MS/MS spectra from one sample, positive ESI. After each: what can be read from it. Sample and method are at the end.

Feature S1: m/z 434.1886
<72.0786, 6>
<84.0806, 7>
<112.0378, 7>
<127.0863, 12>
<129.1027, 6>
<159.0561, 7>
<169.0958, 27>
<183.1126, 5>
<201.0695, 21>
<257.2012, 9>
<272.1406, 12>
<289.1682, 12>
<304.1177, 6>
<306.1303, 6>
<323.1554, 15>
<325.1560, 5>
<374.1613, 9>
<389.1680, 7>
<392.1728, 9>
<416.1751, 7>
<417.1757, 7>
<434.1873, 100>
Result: Best ion formula, uncertain: C17H32N5O4S2+. Estimated probability 0.53. RT = 25 s.
Assigned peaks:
  m/z 84.0806 C5H10N+
  m/z 112.0378 C5H6NO2+
  m/z 127.0863 C6H11N2O+
  m/z 169.0958 C8H13N2O2+
  m/z 183.1126 C9H15N2O2+
  m/z 272.1406 C12H22N3O2S+ (C5H10N2O2S lost)
  m/z 289.1682 C12H25N4O2S+ (C5H7NO2S lost)
  m/z 304.1177 C11H20N4O4S+•
  m/z 323.1554 C12H27N4O2S2+ (C5H5NO2 lost)
  m/z 325.1560 C16H25N2O3S+ (CH7N3OS lost)
  m/z 416.1751 C17H30N5O3S2+ (H2O lost)
  m/z 434.1873 precursor

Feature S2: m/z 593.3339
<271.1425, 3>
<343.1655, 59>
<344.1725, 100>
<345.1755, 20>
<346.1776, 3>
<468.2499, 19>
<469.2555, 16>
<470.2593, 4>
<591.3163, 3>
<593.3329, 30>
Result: Ion C33H45N4O6+, likely [M+H]+ of C33H44N4O6; structure open. Class: Tetrapyrroles and derivatives. Estimated probability 0.74. RT = 248 s.
Assigned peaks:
  m/z 344.1725 C22H22N3O+
  m/z 468.2499 C31H34NO3+ (C2H11N3O3 lost)
  m/z 469.2555 C28H37O6+ (C5H8N4 lost)
  m/z 593.3329 precursor
Possible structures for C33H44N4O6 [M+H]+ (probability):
  CCC1=C(C)C(Cc2[nH]c(C=C3N=C(CC4NC(=O)C(C)C4CC)C(C)=C3CCC(=O)O)c(CCC(=O)O)c2C)NC1=O (in silico), p=16%
  other, p=84%

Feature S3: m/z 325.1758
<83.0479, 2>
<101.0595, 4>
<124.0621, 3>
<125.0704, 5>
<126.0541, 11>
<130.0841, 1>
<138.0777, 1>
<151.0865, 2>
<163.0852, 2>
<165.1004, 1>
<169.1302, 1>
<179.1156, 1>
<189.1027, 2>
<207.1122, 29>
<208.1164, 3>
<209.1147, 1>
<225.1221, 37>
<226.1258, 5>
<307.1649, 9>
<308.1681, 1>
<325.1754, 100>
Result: Best ion formula, uncertain: C16H25N2O5+. This spectrum alone may not be enough to confirm it. Estimated probability 0.64. RT = 167 s.
Assigned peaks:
  m/z 83.0479 C5H7O+
  m/z 101.0595 C5H9O2+
  m/z 125.0704 C6H9N2O+
  m/z 126.0541 C6H8NO2+ (C10H17NO3 lost)
  m/z 151.0865 C8H11N2O+ (C8H14O4 lost)
  m/z 163.0852 C9H11N2O+ (C7H14O4 lost)
  m/z 207.1122 C11H15N2O2+ (C5H10O3 lost)
  m/z 225.1221 C11H17N2O3+ (C5H8O2 lost)
  m/z 307.1649 C16H23N2O4+ (H2O lost)
  m/z 325.1754 precursor

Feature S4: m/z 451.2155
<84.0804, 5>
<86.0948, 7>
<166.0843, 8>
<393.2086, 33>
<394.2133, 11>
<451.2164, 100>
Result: Best ion formula, uncertain: C25H31N4O2S+. Estimated probability 0.64. RT = 183 s.
Assigned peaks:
  m/z 84.0804 C5H10N+
  m/z 393.2086 C23H29N4S+ (C2H2O2 lost)
  m/z 451.2164 precursor
Possible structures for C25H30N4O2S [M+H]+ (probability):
  CN(C)CCCn1c2c(c(SCC(=O)Nc3cccc4ccccc34)nc1=O)CCCC2, p=23%
  other, p=77%

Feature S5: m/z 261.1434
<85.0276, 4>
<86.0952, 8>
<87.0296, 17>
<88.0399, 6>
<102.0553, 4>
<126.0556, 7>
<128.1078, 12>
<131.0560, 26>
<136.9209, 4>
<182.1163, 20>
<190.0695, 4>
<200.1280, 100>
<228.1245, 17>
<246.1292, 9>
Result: Fragments with one fitting formula: 86.0952 C5H12N+. Tentative formulas, best first: C11H21N2O5+, score 0.12. RT = 25 s

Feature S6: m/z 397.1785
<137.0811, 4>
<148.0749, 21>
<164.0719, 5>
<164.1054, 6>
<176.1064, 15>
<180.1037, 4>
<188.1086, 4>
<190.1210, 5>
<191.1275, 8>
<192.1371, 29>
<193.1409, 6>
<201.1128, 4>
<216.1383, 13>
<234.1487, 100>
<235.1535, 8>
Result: Best ion formula, uncertain: C19H29N2O5S+. Estimated probability 0.56. RT = 220 s.
Assigned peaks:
  m/z 148.0749 C9H10NO+
  m/z 164.1054 C10H14NO+
  m/z 176.1064 C11H14NO+
  m/z 188.1086 C9H18NOS+
  m/z 190.1210 C12H16NO+
  m/z 191.1275 C9H19O4+
  m/z 192.1371 C12H18NO+
  m/z 216.1383 C14H18NO+ (C5H11NO4S lost)
  m/z 234.1487 C14H20NO2+ (C5H9NO3S lost)

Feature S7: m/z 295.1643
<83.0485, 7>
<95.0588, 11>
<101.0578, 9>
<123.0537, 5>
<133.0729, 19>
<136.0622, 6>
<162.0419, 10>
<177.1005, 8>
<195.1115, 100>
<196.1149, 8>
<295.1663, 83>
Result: Tentative formulas, best first: C15H23N2O4+, score 0.48. RT = 143 s

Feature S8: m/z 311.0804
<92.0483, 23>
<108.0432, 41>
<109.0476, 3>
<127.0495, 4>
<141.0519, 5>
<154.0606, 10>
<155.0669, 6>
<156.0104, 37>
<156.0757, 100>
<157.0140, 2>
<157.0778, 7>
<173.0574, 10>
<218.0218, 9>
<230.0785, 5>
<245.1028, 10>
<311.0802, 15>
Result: Likely Sulfadimethoxine, COc1cc(NS(=O)(=O)c2ccc(N)cc2)nc(OC)n1 (C12H14N4O4S, [M+H]+). Class: Benzene and substituted derivatives. Estimated probability 0.79. RT = 236 s.
Assigned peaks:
  m/z 92.0483 C6H6N+ (*c1ccc(N)cc1)
  m/z 108.0432 C6H6NO+
  m/z 154.0606 C6H8N3O2+ (*Nc1cc(OC)nc(OC)n1)
  m/z 156.0104 C6H6NO2S+ (*S(=O)(=O)c1ccc(N)cc1)
  m/z 156.0757 C6H10N3O2+ (*Nc1cc(OC)nc(OC)n1)
  m/z 218.0218 C6H8N3O4S+ (*S(=O)(=O)Nc1cc(OC)nc(OC)n1)
  m/z 245.1028 C12H13N4O2+ (H2O2S lost)
  m/z 311.0802 precursor
Possible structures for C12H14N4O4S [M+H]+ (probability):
  Sulfadimethoxine, COc1cc(NS(=O)(=O)c2ccc(N)cc2)nc(OC)n1, p=79%
  sulphamoprine, COc1cc(OC)nc(NS(=O)(=O)c2ccc(N)cc2)n1, p=9%
  Sulfadoxine, COc1ncnc(NS(=O)(=O)c2ccc(N)cc2)c1OC, p=5%
  other, p=7%

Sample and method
Source: Mus musculus
Acquired on: maXis
Preparation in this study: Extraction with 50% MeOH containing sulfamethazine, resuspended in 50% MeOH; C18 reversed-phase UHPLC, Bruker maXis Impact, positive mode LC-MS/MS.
Run details: genotype: ChAT-Cre; time: post-injection day 10; latitude and longitude as deposited: 34.15 N, 118.14 W; treatment: DREADD stimulation; method: C18 UHPLC maXis positive; extract: 50% methanol; material: cecal content
Data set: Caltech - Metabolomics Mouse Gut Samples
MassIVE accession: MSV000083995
